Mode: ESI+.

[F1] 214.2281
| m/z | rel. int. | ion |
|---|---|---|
| 70.0655 | 120 | C4H8N+ |
| 72.0812 | 335 | C4H10N+ |
| 84.9598 | 169 |  |
| 85.0649 | 75 |  |
| 88.0759 | 97 |  |
| 98.0966 | 116 | C6H12N+ |
| 100.1122 | 999 | C6H14N+ |
| 121.0286 | 73 |  |
| 126.1278 | 98 | C8H16N+ loss of C4H12N2 |
| 158.9280 | 74 |  |
| 169.1702 | 228 | C10H21N2+ loss of C2H7N |
| 176.9389 | 106 |  |
| 192.9781 | 98 |  |
| 214.2281 | 329 | precursor |
Assignment: Likely formula C12H27N3 ([M+H]+, ion C12H28N3+). Class: Organonitrogen compounds. Eluted at 3 s.

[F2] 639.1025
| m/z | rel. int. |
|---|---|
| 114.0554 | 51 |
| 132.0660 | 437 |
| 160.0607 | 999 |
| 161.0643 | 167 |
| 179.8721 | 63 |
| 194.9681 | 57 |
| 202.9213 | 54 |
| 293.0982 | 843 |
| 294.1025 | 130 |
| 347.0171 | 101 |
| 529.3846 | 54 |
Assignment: Low-mass fragments fit 132.0660 C5H10NO3+, 114.0554 C5H8NO2+. Eluted at 166 s.

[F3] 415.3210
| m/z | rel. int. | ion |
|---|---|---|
| 81.0701 | 160 | C6H9+ |
| 95.0856 | 138 | C7H11+ |
| 105.0701 | 140 | C8H9+ |
| 107.0856 | 139 | C8H11+ |
| 109.1012 | 122 | C8H13+ |
| 119.0858 | 999 | C9H11+ |
| 133.1017 | 143 | C10H13+ |
| 145.1015 | 126 | C11H13+ |
| 147.1171 | 135 | C11H15+ |
| 159.1171 | 625 | C12H15+ |
| 161.1326 | 164 | C12H17+ |
| 173.1328 | 167 | C13H17+ |
| 397.3100 | 423 | C27H41O2+ loss of H2O |
| 398.3138 | 150 |  |
Assignment: Tentatively trihydroxycholestanoic acid, CC(CCCC(C)C1CCC2C3C(O)CC4CC(O)CCC4(C)C3CC(O)C12C)C(=O)O or a related isomer (C27H46O5, [M+H-2H2O]+). Class: Steroids and steroid derivatives. Eluted at 378 s.
Ranked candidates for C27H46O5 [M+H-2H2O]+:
  trihydroxycholestanoic acid, CC(CCCC(C)C1CCC2C3C(O)CC4CC(O)CCC4(C)C3CC(O)C12C)C(=O)O (0.16)
  CCC1C(O)C2C(CC(O)C3(C)C(C(C)CC(C)C(=O)O)CCC23)C2(C)CCC(O)CC12 (0.03)
  none of these (0.81)

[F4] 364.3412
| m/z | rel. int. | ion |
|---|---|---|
| 51.0801 | 63 |  |
| 61.9050 | 64 |  |
| 73.0288 | 117 | C3H5O2+ |
| 77.0185 | 75 |  |
| 85.1013 | 73 | C6H13+ |
| 89.0599 | 766 |  |
| 91.8919 | 160 |  |
| 130.0870 | 84 |  |
| 133.0864 | 85 |  |
| 151.0968 | 999 | C6H15O4+ |
| 208.2497 | 77 |  |
Assignment: Tentatively 2-[2-(2-tetradecoxyethoxy)ethoxy]ethanol, CCCCCCCCCCCCCCOCCOCCOCCO or a related isomer (C20H42O4, [M+NH4]+). Class: Organooxygen compounds. Eluted at 468 s.
Ranked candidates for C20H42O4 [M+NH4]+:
  2-[2-(2-tetradecoxyethoxy)ethoxy]ethanol, CCCCCCCCCCCCCCOCCOCCOCCO (0.57)
  none of these (0.43)

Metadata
Organism or sample type: Rattus norvegicus
Acquired on: Q Exactive
Run details: sex: female
Title: Nicotine Feeding Response Metabolomics
